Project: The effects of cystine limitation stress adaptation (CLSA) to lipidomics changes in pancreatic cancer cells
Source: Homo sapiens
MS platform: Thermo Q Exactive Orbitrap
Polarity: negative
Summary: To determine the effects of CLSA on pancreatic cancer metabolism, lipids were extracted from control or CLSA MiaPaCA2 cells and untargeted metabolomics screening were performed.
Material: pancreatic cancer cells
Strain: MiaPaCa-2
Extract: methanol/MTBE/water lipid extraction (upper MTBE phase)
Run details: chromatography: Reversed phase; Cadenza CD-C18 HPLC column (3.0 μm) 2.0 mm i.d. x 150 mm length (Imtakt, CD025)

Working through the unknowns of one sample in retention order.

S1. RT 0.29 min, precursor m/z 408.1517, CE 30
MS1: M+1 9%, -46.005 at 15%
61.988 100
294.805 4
Tentative formulas, best first: C16H26NO11- (score 0.77, explains 48%).

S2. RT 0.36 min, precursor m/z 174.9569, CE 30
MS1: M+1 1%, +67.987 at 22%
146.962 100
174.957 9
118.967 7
Likely inorganic or metal-containing ion. (p = 0.80)

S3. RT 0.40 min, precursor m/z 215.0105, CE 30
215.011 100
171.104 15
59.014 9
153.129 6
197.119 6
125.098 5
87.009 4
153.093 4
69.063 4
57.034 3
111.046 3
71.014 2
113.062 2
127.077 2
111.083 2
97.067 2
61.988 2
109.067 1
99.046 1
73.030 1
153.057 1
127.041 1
By mass alone: 87.009 C3H3O3-, 73.030 C3H5O2-, 71.014 C3H3O2-, 59.014 C2H3O2-, 57.034 C3H5O-. The spectrum may be mixed.

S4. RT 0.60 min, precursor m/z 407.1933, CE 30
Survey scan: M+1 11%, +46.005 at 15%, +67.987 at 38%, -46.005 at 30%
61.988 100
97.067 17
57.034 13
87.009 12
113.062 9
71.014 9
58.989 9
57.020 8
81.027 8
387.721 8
Tentative formulas, best first: C19H27N4O6- (score 0.52, explains 70%). If C19H27N4O6-: fragment formulas: 97.067 C6H9O-, 87.009 C3H3O3-, 71.014 C3H3O2-, 57.034 C3H5O-.

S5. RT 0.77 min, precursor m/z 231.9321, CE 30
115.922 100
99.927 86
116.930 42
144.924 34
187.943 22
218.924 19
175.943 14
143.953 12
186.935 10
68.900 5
Likely inorganic or metal-containing ion. (p = 0.80)

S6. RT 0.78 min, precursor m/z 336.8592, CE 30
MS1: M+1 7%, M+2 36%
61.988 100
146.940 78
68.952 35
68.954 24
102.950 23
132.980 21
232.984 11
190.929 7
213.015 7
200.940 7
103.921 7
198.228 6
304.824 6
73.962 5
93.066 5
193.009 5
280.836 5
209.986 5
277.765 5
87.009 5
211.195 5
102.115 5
Likely inorganic or metal-containing ion. (p = 0.65)

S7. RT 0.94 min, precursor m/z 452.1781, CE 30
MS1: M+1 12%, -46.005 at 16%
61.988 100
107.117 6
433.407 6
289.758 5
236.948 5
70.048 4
Tentative formulas, best first: C18H30NO12- (score 0.63, explains 47%).

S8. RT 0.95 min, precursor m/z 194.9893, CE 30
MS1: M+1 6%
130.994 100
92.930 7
Tentative formulas, best first: C5H8O4PS- (score 0.11, explains 56%).

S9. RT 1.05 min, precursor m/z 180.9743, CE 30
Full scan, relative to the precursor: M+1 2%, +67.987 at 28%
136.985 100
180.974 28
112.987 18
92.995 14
Likely inorganic or metal-containing ion. (p = 0.80)

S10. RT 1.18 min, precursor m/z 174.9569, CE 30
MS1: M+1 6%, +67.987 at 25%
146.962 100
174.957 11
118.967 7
Likely inorganic or metal-containing ion. (p = 0.80)

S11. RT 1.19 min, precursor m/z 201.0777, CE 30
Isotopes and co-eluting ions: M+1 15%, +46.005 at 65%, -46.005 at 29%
87.009 100 C3H3O3-
201.078 56 C9H13O5- precursor
139.114 32
113.062 28
57.034 20 C3H5O-
157.088 18 C8H13O3- loss of CO2
99.046 18
59.014 17 C2H3O2-
183.103 17
127.041 15
139.078 12 C8H11O2- loss of CH2O3
85.030 12 C4H5O2-
143.036 10 C6H7O4- loss of C3H6O
141.057 9 C7H9O3- loss of C2H4O2
83.051 8 C5H7O-
103.005 8 C3H3O4- loss of C6H10O
97.067 7 C6H9O-
Tentative composition C9H13O5-. (p = 0.85)

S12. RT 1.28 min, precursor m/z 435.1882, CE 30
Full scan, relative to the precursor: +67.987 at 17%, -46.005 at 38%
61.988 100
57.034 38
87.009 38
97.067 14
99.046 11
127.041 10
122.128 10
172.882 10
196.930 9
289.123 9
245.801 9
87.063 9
By mass alone: 127.041 C6H7O3-, 97.067 C6H9O-, 87.009 C3H3O3-, 57.034 C3H5O-. Tentative formulas, best first: C20H27N4O7- (score 0.25, explains 63%).

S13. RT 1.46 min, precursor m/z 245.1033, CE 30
180.990 100
87.009 85 C3H3O3-
245.103 38 C11H17O6- precursor
59.014 24 C2H3O2-
185.082 22 C9H13O4- loss of C2H4O2
183.103 15 C10H15O3- loss of CH2O3
201.114 12 C10H17O4- loss of CO2
204.990 11
143.072 11 C7H11O3-
57.034 8 C3H5O-
224.997 4
71.014 4 C3H3O2-
Ion formula C11H17O6-; adduct and structure open. (p = 1.00) The spectrum may be mixed.

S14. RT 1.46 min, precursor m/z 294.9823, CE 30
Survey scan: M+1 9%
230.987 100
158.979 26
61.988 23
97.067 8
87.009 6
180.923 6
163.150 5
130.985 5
Likely inorganic or metal-containing ion. (p = 0.80)

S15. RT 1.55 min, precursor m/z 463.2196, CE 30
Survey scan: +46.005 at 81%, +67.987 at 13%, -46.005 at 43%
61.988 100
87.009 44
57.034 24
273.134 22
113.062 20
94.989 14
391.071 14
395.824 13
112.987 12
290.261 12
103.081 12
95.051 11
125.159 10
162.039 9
By mass alone: 87.009 C3H3O3-, 57.034 C3H5O-.

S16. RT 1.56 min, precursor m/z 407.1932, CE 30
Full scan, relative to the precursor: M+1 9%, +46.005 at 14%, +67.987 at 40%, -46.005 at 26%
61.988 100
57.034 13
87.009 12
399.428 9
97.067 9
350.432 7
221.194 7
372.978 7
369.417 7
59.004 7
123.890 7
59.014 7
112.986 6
By mass alone: 87.009 C3H3O3-, 59.014 C2H3O2-, 57.034 C3H5O-. Tentative formulas, best first: C19H27N4O6- (score 0.11, explains 45%).

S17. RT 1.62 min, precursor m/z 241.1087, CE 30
197.155 100
87.009 92 C3H3O3-
241.109 87 C12H17O5- precursor
173.046 83 C7H9O5- loss of C5H8
197.119 41 C11H17O3- loss of CO2
153.093 40 C9H13O2- loss of C3H4O3
157.009 33
59.014 31 C2H3O2-
127.041 28
57.034 27 C3H5O-
220.985 23
139.077 23 C8H11O2-
218.976 12
61.988 12
179.145 11
97.067 11 C6H9O-
154.993 11
99.046 11 C5H7O2-
196.985 10
223.134 9
113.025 9 C5H5O3-
179.108 9 C11H15O2- loss of CH2O3
Tentative composition C12H17O5-. The call may need more than this one scan. (p = 0.66) The spectrum may be mixed.

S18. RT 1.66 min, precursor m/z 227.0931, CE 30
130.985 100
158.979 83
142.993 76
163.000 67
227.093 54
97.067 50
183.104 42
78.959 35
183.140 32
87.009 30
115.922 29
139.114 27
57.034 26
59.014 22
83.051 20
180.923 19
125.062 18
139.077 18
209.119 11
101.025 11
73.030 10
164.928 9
Ion formula C11H15O5-; adduct and structure open. This ion alone may not settle the call. Much of the strong signal is not assigned to this ion. The spectrum may be mixed.

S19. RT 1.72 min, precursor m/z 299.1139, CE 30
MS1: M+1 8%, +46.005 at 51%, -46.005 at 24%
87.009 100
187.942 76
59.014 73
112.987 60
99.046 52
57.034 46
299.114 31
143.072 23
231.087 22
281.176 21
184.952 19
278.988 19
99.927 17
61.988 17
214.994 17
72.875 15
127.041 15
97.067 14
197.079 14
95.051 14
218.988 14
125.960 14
By mass alone: 143.072 C7H11O3-, 87.009 C3H3O3-, 59.014 C2H3O2-, 57.034 C3H5O-.

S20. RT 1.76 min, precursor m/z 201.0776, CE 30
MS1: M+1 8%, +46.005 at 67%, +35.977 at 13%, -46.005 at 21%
87.009 100 C3H3O3-
201.078 55 C9H13O5- precursor
139.114 42
113.062 27 C6H9O2- loss of C3H4O3
183.103 20
57.034 19 C3H5O-
157.088 19 C8H13O3- loss of CO2
59.014 18 C2H3O2-
99.046 17 C5H7O2-
127.041 15 C6H7O3- loss of C3H6O2
97.067 11 C6H9O-
143.036 10 C6H7O4- loss of C3H6O
103.005 9 C3H3O4- loss of C6H10O
85.030 4 C4H5O2-
71.014 4 C3H3O2-
83.051 4 C5H7O-
Tentative composition C9H13O5-. (p = 0.85)

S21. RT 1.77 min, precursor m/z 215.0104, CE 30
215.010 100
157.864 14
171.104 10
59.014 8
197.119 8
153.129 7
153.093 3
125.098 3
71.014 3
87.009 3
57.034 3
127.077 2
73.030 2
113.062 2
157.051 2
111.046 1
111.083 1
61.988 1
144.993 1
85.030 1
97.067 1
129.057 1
By mass alone: 87.009 C3H3O3-, 85.030 C4H5O2-, 73.030 C3H5O2-, 71.014 C3H3O2-, 59.014 C2H3O2-, 57.034 C3H5O-. The spectrum may be mixed.

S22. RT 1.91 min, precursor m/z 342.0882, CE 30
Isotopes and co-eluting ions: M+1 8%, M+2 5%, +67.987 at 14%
134.048 100 C5H4N5- deprotonated adenine
112.987 18
68.996 5
296.083 5 C11H14N5O3S- loss of CH2O2
[M+HCOO]- of C11H15N5O3S, probably 5'-methylthioadenosine, CSCC1OC(n2cnc3c(N)ncnc32)C(O)C1O. Class: 5'-deoxyribonucleosides. (p = 0.82).
Possible structures for C11H15N5O3S [M+HCOO]- (probability): 0.82 5'-methylthioadenosine, CSCC1OC(n2cnc3c(N)ncnc32)C(O)C1O; 0.18 other
